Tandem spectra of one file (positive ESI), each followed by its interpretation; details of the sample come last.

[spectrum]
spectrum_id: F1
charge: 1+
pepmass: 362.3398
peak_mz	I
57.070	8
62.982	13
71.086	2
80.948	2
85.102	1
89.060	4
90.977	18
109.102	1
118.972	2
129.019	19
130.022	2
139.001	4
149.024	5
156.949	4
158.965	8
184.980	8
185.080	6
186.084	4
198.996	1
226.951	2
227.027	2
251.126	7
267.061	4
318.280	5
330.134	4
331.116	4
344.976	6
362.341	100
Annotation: The ion is C22H45NNaO+. This ion alone may not settle the call. tR 741 s.

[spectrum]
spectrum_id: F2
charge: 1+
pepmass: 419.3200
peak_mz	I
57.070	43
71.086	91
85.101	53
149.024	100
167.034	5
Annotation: Fragments with one fitting formula: 85.101 C6H13+, 71.086 C5H11+, 57.070 C4H9+. Candidate ion formulas, none certain: C23H47O4S+ (score 0.29, explains 90%). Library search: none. tR 737 s.

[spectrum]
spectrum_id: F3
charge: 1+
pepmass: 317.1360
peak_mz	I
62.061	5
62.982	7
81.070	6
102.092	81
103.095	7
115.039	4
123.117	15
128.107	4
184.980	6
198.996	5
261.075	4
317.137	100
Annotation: Fragments with one fitting formula: 123.117 C9H15+, 115.039 C5H7O3+, 81.070 C6H9+, 62.061 C2H8NO+. No formula scored well. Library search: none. tR 736 s.

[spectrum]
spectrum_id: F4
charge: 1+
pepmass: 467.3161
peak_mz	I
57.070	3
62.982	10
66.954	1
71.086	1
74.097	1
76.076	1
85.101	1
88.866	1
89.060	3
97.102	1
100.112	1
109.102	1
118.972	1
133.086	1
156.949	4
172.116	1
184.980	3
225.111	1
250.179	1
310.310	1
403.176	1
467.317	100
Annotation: Fragments with one fitting formula: 109.102 C8H13+, 100.112 C6H14N+, 97.102 C7H13+, 89.060 C4H9O2+, 85.101 C6H13+, 76.076 C3H10NO+, 74.097 C4H12N+, 71.086 C5H11+, 57.070 C4H9+. No formula scored well. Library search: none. tR 739 s.

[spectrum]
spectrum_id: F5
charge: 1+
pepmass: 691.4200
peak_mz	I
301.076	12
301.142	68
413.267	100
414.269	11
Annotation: Likely formula C40H60O8 ([M+Na]+, ion C40H60NaO8+). tR 737 s.
Annotated peaks: 301.142: C16H22NaO4+

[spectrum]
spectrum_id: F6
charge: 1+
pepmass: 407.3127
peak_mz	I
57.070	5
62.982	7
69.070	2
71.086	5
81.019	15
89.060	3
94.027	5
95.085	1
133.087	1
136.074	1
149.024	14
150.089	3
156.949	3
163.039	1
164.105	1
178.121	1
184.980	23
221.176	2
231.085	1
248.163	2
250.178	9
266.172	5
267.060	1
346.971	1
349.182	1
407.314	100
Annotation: Fragments with one fitting formula: 133.087 C6H13O3+, 95.085 C7H11+, 89.060 C4H9O2+, 71.086 C5H11+, 69.070 C5H9+, 57.070 C4H9+. No formula scored well. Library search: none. tR 738 s.

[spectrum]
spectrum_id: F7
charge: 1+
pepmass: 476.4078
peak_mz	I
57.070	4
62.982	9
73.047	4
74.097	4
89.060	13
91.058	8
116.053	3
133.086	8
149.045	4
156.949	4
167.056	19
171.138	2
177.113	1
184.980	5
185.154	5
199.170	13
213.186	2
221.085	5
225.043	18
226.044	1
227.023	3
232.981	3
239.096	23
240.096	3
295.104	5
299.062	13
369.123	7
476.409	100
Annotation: Fragments with one fitting formula: 89.060 C4H9O2+, 74.097 C4H12N+, 57.070 C4H9+. No formula scored well. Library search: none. tR 742 s.

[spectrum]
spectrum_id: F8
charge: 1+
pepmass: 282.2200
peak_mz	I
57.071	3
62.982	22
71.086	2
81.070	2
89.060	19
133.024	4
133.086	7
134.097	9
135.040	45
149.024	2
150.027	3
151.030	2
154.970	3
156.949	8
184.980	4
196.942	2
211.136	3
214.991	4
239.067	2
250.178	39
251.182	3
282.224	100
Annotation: Fragments with one fitting formula: 134.097 C9H12N+, 71.086 C5H11+, 57.071 C4H9+. No formula scored well. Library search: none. tR 743 s.

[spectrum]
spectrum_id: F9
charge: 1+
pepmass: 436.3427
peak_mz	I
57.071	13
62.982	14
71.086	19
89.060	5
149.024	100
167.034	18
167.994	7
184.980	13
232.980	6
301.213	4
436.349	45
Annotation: Fragments with one fitting formula: 71.086 C5H11+, 57.071 C4H9+. No formula scored well. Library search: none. tR 741 s.

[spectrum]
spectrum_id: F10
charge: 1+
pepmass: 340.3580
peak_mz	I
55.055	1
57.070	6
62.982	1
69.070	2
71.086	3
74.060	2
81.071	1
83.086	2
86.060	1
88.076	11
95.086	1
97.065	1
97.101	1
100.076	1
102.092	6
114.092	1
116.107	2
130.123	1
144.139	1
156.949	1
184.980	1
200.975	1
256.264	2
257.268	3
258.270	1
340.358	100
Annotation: [M+H]+ of C22H45NO; a weak lead is Docosanamide, CCCCCCCCCCCCCCCCCCCCCC(N)=O or something close to it. Likely class: Fatty Acyls. tR 741 s.
Ranked candidates for C22H45NO [M+H]+: 63% Docosanamide, CCCCCCCCCCCCCCCCCCCCCC(N)=O; 37% something else
Annotated peaks: 55.055: C4H7+; 57.070: C4H9+; 69.070: C5H9+; 71.086: C5H11+; 74.060: C3H8NO+; 81.071: C6H9+; 83.086: C6H11+; 86.060: C4H8NO+; 88.076: C4H10NO+; 95.086: C7H11+; 97.065: C6H9O+; 97.101: C7H13+; 100.076: C5H10NO+; 102.092: C5H12NO+; 114.092: C6H12NO+; 116.107: C6H14NO+; 130.123: C7H16NO+; 144.139: C8H18NO+ (C14H28 lost); 256.264: C16H34NO+ (C6H12 lost); 340.358: C22H46NO+ precursor

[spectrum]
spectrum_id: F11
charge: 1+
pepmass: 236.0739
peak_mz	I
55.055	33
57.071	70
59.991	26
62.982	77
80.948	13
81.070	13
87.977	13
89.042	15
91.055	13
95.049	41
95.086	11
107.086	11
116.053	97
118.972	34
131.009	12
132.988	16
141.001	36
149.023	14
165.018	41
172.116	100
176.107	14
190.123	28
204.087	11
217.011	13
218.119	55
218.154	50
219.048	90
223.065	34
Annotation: Tentative composition C12H14NO2S+. tR 741 s.

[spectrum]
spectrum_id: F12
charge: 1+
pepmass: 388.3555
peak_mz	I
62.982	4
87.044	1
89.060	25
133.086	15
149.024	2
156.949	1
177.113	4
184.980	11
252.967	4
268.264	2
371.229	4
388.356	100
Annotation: Fragments with one fitting formula: 89.060 C4H9O2+, 87.044 C4H7O2+. No formula scored well. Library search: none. tR 740 s.

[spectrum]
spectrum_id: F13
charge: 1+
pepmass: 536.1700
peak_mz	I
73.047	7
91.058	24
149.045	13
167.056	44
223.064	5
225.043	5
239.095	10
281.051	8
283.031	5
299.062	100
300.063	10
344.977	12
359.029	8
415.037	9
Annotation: Likely siloxane background ion. tR 743 s.

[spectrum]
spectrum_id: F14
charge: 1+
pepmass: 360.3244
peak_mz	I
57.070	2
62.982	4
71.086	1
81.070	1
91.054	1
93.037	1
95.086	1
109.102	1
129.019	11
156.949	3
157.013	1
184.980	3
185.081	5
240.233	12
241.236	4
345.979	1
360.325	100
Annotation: Fragments with one fitting formula: 109.102 C8H13+, 95.086 C7H11+, 91.054 C7H7+, 81.070 C6H9+, 71.086 C5H11+, 57.070 C4H9+. No formula scored well. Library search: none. tR 735 s.

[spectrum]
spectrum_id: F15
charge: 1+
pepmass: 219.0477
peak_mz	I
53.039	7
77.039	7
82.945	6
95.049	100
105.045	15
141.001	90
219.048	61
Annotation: [M+H]+ of C12H10O2S, probably Diphenylsulfone, O=S(=O)(c1ccccc1)c1ccccc1. Likely class: Benzene and substituted derivatives. tR 742 s.
Ranked candidates for C12H10O2S [M+H]+: 90% Diphenylsulfone, O=S(=O)(c1ccccc1)c1ccccc1; 10% something else
Annotated peaks: 53.039: C4H5+ (C8H6O2S lost); 77.039: C6H5+ phenyl; 95.049: C6H7O+ (C6H4OS lost); 141.001: C6H5O2S+ (C6H6 lost); 219.048: C12H11O2S+ precursor

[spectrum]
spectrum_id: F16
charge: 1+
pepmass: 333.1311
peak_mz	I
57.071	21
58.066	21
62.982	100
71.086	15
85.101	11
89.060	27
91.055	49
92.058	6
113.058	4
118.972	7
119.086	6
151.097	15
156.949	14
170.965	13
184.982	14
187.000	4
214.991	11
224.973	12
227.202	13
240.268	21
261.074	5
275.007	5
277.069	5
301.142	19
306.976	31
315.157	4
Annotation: Fragments with one fitting formula: 119.086 C9H11+, 91.055 C7H7+, 89.060 C4H9O2+, 85.101 C6H13+, 71.086 C5H11+, 58.066 C3H8N+, 57.071 C4H9+. No formula scored well. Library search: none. tR 740 s.

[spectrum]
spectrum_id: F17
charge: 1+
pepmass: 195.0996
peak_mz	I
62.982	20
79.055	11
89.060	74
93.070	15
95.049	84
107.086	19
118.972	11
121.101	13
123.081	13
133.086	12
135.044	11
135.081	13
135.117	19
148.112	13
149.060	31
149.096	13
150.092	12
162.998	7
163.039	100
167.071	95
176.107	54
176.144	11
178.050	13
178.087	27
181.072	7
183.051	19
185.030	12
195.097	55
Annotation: Tentative composition C9H16NaO3+. This spectrum alone may not be enough to confirm it. tR 742 s.

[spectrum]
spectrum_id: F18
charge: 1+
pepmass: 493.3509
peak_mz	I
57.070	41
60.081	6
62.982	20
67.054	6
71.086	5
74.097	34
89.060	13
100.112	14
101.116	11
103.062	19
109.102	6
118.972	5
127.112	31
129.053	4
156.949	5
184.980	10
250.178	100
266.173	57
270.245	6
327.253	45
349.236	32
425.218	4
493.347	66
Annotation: Fragments with one fitting formula: 109.102 C8H13+, 100.112 C6H14N+, 89.060 C4H9O2+, 74.097 C4H12N+, 67.054 C5H7+, 60.081 C3H10N+, 57.070 C4H9+. No formula scored well. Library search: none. tR 740 s.

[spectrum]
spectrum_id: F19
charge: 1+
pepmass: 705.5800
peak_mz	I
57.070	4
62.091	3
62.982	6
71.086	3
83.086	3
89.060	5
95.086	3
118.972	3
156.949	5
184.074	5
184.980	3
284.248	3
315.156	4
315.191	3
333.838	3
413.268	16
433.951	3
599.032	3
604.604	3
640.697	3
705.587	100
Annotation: Fragments with one fitting formula: 95.086 C7H11+, 89.060 C4H9O2+, 83.086 C6H11+, 71.086 C5H11+, 57.070 C4H9+. No formula scored well. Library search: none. tR 739 s.

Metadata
Acquired on: Q Exactive
Study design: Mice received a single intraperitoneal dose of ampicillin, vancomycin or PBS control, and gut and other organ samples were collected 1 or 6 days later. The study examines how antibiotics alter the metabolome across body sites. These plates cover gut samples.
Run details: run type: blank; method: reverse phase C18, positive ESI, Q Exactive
Title: ABX 3D Mouse Plates 1-16
Accession: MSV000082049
